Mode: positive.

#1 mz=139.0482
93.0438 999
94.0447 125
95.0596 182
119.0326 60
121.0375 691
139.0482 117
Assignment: Precursor loses H2O to 121.0375, CH2O2 to 93.0438. No confident formula. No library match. Elutes at 0.3 min.

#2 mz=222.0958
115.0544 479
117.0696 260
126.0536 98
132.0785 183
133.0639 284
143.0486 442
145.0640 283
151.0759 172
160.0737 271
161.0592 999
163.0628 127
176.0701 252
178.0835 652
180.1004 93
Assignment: By mass alone: 117.0696 C9H9+, 115.0544 C9H7+. No confident formula. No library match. Elutes at 0.3 min.

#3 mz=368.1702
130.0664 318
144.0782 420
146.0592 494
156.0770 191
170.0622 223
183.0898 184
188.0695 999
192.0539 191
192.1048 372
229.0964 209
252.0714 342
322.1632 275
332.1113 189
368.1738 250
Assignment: By mass alone: 156.0770 C6H10N3O2+. No confident formula. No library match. Elutes at 0.8 min.

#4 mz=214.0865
80.9453 60
126.0888 60
141.0712 106
142.0701 62
152.0622 999 C12H8+•
153.0696 447 C12H9+ loss of CH3NO2
154.0707 64
155.0473 70
167.0679 71
168.0804 143 C12H10N+ loss of CH2O2
169.0675 128
169.0877 629 C12H11N+•
170.0938 114
214.0842 235 precursor
Assignment: Tentative composition C13H12NO2+. This spectrum alone may not be enough to confirm it. Elutes at 3.0 min.
Candidates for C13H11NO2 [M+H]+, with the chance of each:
- 0.40 4-(4-aminophenyl)benzoic acid, Nc1ccc(-c2ccc(C(=O)O)cc2)cc1
- 0.60 something else

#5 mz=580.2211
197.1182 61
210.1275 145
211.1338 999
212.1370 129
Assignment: No confident formula. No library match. Elutes at 3.7 min.

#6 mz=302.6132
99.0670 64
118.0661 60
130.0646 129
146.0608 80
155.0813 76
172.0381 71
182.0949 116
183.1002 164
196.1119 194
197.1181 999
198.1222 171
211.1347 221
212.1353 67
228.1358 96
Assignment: No confident formula. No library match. Elutes at 3.8 min.

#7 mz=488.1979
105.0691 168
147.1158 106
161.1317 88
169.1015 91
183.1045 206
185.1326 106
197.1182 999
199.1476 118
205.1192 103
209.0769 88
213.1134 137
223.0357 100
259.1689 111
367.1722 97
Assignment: By mass alone: 169.1015 C13H13+, 161.1317 C12H17+. No confident formula. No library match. Elutes at 5.4 min.

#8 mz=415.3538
115.0855 999 C5H11N2O+
116.0709 325 C5H10NO2+
121.0991 106
133.0955 123
152.1417 77
168.0173 77
353.1960 116
359.2237 102
361.3162 122
379.3329 187
380.3192 292
381.3230 166
397.3377 148
398.3442 119
Assignment: Tentative composition C23H47N2O4+. This scan alone may not settle the call. Elutes at 5.4 min.

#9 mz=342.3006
252.2678 93 C17H34N+ loss of C3H6O3
264.2680 999 C18H34N+ loss of C2H6O3
265.2716 202
Assignment: Probably Cer 20:1;O2, C20H39NO3, as [M+H]+. Elutes at 7.0 min.

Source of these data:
Species: Mus musculus
Mass spectrometer: impact
Method: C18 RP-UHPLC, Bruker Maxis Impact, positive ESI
Health: healthy
Extract: methanol-water (1:1)
Material: caecum tissue
Dataset: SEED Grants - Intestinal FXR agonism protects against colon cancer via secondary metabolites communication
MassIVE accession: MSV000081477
